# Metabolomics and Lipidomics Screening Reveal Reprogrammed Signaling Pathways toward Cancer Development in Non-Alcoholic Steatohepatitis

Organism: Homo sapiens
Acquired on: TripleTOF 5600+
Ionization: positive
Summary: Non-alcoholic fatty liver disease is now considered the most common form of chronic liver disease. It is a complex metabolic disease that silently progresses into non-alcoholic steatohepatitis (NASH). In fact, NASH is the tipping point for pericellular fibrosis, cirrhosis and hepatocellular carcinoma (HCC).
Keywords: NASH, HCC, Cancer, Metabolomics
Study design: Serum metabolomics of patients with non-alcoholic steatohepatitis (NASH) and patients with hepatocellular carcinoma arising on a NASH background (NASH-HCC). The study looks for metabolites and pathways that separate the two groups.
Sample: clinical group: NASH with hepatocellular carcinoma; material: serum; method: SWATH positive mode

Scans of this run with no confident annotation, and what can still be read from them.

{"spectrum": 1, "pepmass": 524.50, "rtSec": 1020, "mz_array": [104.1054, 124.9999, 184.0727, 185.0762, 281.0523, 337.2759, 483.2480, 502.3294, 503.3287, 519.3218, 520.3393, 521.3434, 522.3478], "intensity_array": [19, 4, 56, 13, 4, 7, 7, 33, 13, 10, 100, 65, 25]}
Reads as siloxane background ion. This scan alone may not settle the call.

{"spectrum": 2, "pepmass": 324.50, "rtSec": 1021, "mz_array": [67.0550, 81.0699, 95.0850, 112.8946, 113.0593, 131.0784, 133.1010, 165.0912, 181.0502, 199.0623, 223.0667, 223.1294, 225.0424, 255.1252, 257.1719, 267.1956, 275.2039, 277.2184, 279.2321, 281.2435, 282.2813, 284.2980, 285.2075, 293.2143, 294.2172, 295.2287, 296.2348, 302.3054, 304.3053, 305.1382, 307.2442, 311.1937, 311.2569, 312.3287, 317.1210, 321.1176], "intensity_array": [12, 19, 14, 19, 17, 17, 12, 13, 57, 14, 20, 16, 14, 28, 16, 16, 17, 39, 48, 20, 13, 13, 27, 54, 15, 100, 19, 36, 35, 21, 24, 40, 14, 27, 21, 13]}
Reads as siloxane background ion. This scan alone may not settle the call.

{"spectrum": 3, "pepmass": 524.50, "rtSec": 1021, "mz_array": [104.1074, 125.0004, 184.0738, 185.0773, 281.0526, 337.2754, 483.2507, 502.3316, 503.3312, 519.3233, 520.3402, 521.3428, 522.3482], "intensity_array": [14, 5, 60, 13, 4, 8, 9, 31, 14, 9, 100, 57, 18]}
Reads as siloxane background ion. This scan alone may not settle the call.

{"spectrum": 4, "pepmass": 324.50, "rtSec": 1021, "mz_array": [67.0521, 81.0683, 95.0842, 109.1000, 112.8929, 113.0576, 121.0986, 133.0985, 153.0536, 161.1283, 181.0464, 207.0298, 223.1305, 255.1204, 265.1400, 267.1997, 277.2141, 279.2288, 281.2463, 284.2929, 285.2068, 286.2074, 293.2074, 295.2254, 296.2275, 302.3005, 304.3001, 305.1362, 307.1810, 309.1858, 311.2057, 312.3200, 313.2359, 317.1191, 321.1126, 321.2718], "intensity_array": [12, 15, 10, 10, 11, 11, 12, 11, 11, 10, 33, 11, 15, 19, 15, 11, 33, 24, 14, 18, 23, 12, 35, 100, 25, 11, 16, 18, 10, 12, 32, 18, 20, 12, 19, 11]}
Reads as siloxane background ion. This scan alone may not settle the call.

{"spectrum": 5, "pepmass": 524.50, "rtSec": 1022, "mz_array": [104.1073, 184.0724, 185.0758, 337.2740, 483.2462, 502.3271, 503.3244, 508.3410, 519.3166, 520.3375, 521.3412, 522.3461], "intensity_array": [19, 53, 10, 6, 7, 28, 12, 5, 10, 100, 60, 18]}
Reads as siloxane background ion. This scan alone may not settle the call.

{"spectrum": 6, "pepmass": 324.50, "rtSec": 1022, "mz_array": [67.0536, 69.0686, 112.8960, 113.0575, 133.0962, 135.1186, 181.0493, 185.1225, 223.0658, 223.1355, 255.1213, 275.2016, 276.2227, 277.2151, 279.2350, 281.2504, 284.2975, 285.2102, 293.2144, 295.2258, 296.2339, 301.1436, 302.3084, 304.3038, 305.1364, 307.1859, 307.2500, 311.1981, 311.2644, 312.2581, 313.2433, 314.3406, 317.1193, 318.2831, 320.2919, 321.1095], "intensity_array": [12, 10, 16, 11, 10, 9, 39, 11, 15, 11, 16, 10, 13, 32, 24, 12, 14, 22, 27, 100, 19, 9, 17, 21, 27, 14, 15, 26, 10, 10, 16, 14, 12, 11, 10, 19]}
Reads as siloxane background ion. This scan alone may not settle the call.

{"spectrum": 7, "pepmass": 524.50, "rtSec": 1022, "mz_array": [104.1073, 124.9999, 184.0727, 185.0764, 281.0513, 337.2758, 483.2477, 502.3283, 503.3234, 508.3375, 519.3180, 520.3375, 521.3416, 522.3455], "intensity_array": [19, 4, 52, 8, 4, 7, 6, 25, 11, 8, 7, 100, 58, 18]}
Reads as siloxane background ion. This scan alone may not settle the call.

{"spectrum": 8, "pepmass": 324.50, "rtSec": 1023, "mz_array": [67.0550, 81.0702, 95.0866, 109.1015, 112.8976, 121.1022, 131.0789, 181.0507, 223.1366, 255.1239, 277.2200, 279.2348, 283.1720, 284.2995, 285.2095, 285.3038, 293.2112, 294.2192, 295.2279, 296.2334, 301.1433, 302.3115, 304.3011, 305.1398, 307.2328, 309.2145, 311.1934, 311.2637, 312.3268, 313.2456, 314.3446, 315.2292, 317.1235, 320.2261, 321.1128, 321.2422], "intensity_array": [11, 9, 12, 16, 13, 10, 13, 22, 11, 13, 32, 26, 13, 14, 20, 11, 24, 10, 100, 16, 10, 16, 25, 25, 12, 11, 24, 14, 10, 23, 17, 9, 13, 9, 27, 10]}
Reads as siloxane background ion. This scan alone may not settle the call.

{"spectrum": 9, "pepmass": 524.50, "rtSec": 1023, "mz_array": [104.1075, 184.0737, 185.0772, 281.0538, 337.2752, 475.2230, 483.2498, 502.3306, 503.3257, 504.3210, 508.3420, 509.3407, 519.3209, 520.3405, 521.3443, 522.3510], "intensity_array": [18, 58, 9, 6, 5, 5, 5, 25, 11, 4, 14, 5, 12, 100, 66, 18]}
Reads as siloxane background ion. This scan alone may not settle the call.

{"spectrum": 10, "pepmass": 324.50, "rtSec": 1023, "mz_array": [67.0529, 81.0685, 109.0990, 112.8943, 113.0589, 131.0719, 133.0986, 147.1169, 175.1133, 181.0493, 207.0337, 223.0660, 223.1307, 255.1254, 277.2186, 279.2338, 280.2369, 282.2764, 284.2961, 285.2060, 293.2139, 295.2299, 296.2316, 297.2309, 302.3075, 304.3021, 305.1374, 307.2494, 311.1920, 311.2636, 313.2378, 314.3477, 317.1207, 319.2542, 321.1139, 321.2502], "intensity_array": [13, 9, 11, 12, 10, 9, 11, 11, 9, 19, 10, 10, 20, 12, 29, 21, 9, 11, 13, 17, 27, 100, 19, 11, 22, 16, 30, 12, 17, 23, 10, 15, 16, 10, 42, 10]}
Reads as siloxane background ion. This scan alone may not settle the call.

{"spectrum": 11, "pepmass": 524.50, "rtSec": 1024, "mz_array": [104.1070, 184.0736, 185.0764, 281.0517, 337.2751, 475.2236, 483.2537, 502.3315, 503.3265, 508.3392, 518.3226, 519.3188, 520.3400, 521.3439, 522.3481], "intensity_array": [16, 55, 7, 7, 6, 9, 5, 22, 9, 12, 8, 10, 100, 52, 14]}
Reads as siloxane background ion. This scan alone may not settle the call.

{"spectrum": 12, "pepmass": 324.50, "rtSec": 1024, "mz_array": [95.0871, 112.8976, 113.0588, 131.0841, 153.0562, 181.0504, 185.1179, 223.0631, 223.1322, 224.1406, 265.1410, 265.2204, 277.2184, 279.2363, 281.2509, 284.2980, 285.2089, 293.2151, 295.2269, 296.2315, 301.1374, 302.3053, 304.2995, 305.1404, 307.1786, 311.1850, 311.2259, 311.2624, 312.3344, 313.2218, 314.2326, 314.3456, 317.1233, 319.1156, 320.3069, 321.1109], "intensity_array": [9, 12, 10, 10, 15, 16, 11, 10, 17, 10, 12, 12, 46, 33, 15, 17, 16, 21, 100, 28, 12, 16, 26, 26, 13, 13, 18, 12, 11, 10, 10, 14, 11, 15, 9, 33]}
Reads as siloxane background ion. This scan alone may not settle the call.

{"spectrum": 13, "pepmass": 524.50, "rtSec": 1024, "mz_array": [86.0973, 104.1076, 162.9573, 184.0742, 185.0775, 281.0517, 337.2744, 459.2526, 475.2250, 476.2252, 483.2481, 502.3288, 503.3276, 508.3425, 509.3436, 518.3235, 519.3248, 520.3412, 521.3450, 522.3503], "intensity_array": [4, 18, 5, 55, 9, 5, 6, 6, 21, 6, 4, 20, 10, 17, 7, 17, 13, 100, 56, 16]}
Reads as siloxane background ion. This scan alone may not settle the call.

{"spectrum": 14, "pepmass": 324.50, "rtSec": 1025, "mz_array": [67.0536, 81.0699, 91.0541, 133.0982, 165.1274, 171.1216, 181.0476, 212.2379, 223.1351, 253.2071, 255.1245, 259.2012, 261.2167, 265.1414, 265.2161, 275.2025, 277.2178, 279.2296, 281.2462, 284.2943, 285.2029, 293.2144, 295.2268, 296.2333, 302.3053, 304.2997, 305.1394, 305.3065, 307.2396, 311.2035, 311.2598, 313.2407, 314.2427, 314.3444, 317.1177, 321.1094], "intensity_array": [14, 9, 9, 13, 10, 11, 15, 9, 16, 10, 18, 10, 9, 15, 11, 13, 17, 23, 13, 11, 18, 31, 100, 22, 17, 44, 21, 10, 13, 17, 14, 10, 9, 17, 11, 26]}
Reads as siloxane background ion. This scan alone may not settle the call.

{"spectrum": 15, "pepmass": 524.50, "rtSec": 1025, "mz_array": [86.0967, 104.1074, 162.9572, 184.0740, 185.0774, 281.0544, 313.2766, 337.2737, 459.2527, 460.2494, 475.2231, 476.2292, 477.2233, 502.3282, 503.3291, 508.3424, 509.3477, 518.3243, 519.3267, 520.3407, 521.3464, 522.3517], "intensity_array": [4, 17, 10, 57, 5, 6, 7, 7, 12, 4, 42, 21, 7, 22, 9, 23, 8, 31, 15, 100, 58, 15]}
Reads as siloxane background ion. This scan alone may not settle the call.

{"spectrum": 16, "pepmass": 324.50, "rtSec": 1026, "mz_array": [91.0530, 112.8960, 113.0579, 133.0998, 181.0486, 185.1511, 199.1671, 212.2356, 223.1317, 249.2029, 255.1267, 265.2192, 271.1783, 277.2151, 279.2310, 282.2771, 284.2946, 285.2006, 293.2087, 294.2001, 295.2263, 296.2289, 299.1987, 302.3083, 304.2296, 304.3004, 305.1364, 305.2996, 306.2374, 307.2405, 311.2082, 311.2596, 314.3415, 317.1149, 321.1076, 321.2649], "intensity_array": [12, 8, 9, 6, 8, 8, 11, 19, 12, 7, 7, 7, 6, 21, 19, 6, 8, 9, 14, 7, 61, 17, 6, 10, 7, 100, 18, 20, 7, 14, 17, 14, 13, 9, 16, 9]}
Reads as siloxane background ion. This scan alone may not settle the call.
